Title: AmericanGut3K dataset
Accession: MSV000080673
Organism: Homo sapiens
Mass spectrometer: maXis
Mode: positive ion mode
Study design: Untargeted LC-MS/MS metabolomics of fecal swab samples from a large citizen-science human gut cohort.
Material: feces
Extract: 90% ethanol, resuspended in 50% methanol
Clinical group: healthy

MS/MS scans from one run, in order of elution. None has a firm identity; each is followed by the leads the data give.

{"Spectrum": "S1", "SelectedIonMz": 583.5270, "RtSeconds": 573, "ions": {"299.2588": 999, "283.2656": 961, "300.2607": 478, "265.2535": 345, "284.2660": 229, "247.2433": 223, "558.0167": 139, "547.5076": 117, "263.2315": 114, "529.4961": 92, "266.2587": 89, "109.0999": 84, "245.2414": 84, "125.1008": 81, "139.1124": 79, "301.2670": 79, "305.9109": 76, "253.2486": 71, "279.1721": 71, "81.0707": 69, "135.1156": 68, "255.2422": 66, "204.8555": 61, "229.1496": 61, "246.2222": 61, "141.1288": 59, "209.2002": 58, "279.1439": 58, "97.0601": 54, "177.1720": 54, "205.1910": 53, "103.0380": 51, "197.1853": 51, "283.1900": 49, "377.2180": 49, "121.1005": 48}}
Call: Ion formula C36H71O5+; adduct and structure open. This scan alone may not settle the call.

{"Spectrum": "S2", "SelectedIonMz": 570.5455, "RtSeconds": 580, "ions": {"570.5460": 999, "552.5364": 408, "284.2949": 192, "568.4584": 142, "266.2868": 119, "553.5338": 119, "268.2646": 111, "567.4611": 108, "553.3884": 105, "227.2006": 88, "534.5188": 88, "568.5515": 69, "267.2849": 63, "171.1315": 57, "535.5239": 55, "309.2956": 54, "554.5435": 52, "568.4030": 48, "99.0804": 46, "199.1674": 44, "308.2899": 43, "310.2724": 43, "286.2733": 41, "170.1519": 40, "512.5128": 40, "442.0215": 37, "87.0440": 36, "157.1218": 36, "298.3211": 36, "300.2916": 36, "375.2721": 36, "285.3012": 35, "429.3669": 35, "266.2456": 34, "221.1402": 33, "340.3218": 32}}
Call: Probably Cer 35:0;O3, C35H71NO4, as [M+H]+.

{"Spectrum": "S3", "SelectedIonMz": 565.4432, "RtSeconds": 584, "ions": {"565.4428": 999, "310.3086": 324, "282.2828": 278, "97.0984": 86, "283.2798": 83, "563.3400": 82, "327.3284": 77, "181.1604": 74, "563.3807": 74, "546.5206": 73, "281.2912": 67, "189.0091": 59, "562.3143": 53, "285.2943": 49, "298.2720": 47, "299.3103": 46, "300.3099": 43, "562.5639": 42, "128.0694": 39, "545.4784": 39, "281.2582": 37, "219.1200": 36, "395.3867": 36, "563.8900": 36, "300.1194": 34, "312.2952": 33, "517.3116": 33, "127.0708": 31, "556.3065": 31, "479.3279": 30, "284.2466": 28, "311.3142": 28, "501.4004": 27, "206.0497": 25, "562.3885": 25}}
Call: Ion formula probably C32H62NaO6+. Another ion of the same compound would help confirm this.

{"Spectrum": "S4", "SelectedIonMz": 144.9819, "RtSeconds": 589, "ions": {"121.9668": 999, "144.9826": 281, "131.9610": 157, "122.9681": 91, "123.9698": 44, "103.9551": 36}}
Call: Likely inorganic or metal-containing ion.

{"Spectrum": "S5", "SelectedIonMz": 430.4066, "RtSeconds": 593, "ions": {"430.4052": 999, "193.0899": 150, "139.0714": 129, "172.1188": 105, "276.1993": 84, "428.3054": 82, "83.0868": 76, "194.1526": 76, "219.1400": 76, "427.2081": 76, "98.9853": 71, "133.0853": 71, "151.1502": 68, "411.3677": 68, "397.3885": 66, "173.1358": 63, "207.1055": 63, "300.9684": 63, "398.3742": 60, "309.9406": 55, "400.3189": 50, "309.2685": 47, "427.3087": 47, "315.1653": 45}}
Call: Ion formula probably C29H52NO+. This scan alone may not settle the call.

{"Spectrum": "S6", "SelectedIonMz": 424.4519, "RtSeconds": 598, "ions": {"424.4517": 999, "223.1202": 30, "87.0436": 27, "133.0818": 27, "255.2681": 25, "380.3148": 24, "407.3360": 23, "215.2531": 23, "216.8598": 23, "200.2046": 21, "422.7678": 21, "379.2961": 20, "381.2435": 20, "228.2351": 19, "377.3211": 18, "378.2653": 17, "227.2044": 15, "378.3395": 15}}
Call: Ion formula probably C28H58NO+. This scan alone may not settle the call.

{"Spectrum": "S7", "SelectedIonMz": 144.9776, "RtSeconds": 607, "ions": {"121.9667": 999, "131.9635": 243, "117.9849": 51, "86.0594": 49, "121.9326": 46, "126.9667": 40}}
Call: Likely inorganic or metal-containing ion. This scan alone may not settle the call.

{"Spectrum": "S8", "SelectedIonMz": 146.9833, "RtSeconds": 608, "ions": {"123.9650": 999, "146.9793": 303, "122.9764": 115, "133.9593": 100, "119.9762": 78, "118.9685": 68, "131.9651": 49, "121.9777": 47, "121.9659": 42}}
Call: Likely inorganic or metal-containing ion.

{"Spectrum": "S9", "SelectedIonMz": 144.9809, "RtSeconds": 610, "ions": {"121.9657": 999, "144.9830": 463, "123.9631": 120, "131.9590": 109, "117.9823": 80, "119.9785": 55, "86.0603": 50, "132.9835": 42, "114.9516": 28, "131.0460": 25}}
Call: Likely inorganic or metal-containing ion.

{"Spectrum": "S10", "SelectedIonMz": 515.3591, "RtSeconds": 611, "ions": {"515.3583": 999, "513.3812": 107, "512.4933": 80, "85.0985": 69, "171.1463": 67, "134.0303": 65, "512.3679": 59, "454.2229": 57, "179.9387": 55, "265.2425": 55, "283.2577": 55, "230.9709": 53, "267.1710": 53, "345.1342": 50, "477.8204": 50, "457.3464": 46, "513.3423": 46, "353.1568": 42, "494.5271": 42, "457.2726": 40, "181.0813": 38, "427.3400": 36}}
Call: Ion formula probably C28H51O8+. This scan alone may not settle the call.

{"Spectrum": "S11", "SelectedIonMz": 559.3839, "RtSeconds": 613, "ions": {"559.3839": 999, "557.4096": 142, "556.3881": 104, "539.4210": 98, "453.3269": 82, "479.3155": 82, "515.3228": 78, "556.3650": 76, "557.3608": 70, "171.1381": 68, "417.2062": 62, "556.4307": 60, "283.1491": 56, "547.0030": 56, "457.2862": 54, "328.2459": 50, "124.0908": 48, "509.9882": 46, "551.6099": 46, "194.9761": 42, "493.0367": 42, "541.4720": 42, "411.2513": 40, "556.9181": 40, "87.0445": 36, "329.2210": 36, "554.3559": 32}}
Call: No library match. Formula: undetermined. Fragments with one fitting formula: 171.1381 C10H19O2+, 87.0445 C4H7O2+.

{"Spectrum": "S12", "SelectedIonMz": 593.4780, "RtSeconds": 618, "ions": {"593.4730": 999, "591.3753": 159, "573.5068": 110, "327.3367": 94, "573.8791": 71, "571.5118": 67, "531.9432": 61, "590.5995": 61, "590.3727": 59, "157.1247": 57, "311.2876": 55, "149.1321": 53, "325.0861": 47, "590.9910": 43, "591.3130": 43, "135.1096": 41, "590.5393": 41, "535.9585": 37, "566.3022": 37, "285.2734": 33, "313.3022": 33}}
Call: Ion formula probably C36H65O6+. This scan alone may not settle the call.

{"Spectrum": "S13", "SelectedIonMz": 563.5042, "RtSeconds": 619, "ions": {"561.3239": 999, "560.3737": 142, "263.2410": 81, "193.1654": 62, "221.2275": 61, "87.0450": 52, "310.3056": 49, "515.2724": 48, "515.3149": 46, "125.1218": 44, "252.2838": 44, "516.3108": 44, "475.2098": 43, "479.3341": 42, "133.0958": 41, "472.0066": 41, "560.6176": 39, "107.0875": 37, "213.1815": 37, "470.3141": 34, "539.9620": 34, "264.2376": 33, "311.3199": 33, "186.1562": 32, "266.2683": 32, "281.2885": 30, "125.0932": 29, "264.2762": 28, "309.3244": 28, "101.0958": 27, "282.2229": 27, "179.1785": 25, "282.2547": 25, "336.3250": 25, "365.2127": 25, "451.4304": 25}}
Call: Ion formula C36H67O4+; adduct and structure open. This scan alone may not settle the call. Some main peaks are unassigned, so the spectrum may be mixed.

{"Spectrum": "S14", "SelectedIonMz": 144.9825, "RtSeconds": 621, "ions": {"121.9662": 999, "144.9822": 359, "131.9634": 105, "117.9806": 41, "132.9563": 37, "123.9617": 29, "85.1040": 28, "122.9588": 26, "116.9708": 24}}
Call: Likely inorganic or metal-containing ion.

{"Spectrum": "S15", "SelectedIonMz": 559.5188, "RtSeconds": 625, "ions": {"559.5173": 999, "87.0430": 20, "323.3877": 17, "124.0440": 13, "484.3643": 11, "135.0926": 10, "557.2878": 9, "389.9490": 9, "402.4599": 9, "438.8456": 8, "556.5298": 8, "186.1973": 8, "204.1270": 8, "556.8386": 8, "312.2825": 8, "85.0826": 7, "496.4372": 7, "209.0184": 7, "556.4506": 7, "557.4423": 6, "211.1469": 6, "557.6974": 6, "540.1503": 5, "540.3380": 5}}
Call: Ion formula probably C34H68N2NaO2+. Another ion of the same compound would help confirm this.

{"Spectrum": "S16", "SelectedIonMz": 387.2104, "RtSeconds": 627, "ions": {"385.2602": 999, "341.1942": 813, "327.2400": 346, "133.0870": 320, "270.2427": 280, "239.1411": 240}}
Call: Ion formula probably C22H31N2O2S+. This scan alone may not settle the call.

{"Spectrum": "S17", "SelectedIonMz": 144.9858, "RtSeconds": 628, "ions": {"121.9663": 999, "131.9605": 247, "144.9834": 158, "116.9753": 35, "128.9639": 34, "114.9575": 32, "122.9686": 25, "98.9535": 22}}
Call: Likely inorganic or metal-containing ion. This scan alone may not settle the call.

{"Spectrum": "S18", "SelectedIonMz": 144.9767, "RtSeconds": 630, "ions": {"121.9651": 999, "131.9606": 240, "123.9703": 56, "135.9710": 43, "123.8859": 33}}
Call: Likely inorganic or metal-containing ion. This scan alone may not settle the call.
